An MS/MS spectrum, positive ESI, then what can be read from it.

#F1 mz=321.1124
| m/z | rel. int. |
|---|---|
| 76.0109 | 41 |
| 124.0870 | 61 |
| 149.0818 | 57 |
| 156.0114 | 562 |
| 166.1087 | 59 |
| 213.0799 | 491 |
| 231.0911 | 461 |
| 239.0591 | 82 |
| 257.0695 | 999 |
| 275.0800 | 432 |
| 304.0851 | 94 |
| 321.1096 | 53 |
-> Best ion formula, uncertain: C13H17N6O2S+. A better scan would help confirm this. Retention time: 3.5 min.
